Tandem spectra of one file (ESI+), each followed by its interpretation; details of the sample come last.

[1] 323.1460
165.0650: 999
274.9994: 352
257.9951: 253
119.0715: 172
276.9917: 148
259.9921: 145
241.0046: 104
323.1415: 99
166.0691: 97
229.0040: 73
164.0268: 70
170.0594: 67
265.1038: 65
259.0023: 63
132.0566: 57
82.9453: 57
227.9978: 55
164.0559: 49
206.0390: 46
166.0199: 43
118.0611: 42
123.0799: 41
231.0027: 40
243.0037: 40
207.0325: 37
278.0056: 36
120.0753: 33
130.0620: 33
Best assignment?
Tentative composition C15H24NaO6+. The call may need more than this one scan. Much of the strong signal is not assigned to this ion. RT = 189 s

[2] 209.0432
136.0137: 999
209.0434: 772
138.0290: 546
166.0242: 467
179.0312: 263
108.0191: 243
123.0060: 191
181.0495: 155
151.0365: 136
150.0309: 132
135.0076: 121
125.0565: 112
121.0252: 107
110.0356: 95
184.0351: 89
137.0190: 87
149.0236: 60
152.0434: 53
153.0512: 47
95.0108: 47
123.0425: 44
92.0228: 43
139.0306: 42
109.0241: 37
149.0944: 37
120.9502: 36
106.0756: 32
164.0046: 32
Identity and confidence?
Losses from the precursor: CH2O to 179.0312. Small ions: 138.0290 C5H4N3O2+. RT = 225 s

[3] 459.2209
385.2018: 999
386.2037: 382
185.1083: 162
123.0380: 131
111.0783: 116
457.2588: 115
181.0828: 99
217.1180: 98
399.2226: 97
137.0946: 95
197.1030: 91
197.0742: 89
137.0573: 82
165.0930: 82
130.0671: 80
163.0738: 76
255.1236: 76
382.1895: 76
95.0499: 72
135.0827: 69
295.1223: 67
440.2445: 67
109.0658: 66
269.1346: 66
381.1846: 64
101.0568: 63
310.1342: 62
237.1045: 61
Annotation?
Small ions: 109.0658 C7H9O+, 95.0499 C6H7O+. RT = 232 s

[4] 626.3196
280.1649: 999 C14H22N3O3+
169.0959: 975 C8H13N2O2+
289.1175: 726 C15H17N2O4+
140.0689: 587 C5H8N4O+•
209.1276: 407 C11H17N2O2+
261.1234: 324 C14H17N2O3+
141.0998: 304
218.0796: 246
241.1525: 225
135.0419: 202 C6H5N3O+•
386.1696: 178 C20H24N3O5+
515.2488: 174 C26H35N4O7+
112.0743: 164
623.0307: 155
281.1679: 146
271.1071: 125 C15H15N2O3+
243.1115: 113 C14H15N2O2+
338.2043: 105
190.0855: 97 C11H12NO2+
290.1216: 93
497.2416: 89
181.1320: 87
307.1264: 74
404.1795: 73
252.1761: 69
210.1291: 68
262.1273: 67
130.0836: 65
Identity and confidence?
Ion C32H44N5O8+, likely [M+H]+ of C32H43N5O8; structure open. RT = 233 s

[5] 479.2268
175.1104: 999 C12H15O+
205.1208: 756 C13H17O2+
193.1216: 716 C12H17O2+
217.1203: 695 C14H17O2+
235.1309: 624 C14H19O3+
283.1325: 539 C18H19O3+
191.1061: 528 C12H15O2+
255.1371: 511 C17H19O2+
187.1101: 499 C13H15O+
179.1057: 476 C11H15O2+
95.0475: 448
189.1255: 381
177.1261: 367 C12H17O+
301.1423: 363 C18H21O4+
145.0997: 348 C11H13+
93.0678: 331
161.0952: 273 C11H13O+
107.0838: 263
273.1469: 255 C17H21O3+
163.1109: 246 C11H15O+
159.1155: 237 C12H15+
173.0949: 230 C12H13O+
199.1095: 224
227.1424: 221 C16H19O+
153.0895: 215 C9H13O2+
149.0937: 202
113.0210: 188
176.1140: 187
Best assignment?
Tentative composition C25H35O9+. RT = 236 s

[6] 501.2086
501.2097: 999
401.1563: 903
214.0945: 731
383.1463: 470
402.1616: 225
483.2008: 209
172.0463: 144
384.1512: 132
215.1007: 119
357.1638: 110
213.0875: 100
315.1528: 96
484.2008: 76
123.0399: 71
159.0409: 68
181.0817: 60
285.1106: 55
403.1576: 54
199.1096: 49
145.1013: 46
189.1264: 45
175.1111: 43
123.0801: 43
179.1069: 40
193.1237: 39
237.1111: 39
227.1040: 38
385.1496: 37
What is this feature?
Small ions: 145.1013 C11H13+. Candidate ion formulas, none certain: C22H33N2O11+ 0.43. RT = 237 s

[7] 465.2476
177.1254: 999
173.1299: 784
159.1156: 758 C12H15+
83.0482: 618 C5H7O+
147.1149: 580
219.1365: 497 C14H19O2+
105.0687: 477 C8H9+
201.1265: 459 C14H17O+
121.0633: 455
149.1312: 448 C11H17+
161.1304: 430
175.1099: 410
187.1458: 405
191.1417: 396 C13H19O+
189.1261: 375 C13H17O+
133.0996: 359
215.1418: 357 C15H19O+
145.1003: 335 C11H13+
111.0420: 319
203.1400: 294
157.0996: 288 C12H13+
131.0824: 273
283.1688: 270 C19H23O2+
119.0854: 267 C9H11+
187.1098: 251
163.1479: 230 C12H19+
329.1718: 201 C20H25O4+
107.0844: 200 C8H11+
What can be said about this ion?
The ion is C25H37O8+. RT = 242 s

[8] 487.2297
487.2285: 999 C25H36NaO8+ (precursor)
387.1768: 511
469.2166: 245 C25H34NaO7+ (loss of H2O)
369.1691: 236
388.1814: 104
470.2264: 102 C25H35NaO7+•
123.0373: 72
137.0930: 68 C7H14NaO+
370.1736: 66
137.0541: 58
107.0855: 39 C8H11+
209.0779: 38
121.0980: 37
231.0636: 35
255.1220: 34
197.0760: 33
195.0984: 32
99.0406: 32 C3H8NaO2+
371.1798: 31
97.0627: 30 C4H10NaO+
293.1430: 30
163.0713: 29
139.0760: 26 C8H11O2+
183.0967: 26
389.1886: 25
357.1568: 25
121.0637: 24
237.1094: 24
Best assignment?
Tentative composition C25H36NaO8+. RT = 242 s

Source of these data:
Species: Antennariella placitae
MS platform: impact HD
Preparation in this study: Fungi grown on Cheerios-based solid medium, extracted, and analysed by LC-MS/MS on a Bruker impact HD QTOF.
Material: fungal culture extract
Medium: Cheerios-based medium
Title: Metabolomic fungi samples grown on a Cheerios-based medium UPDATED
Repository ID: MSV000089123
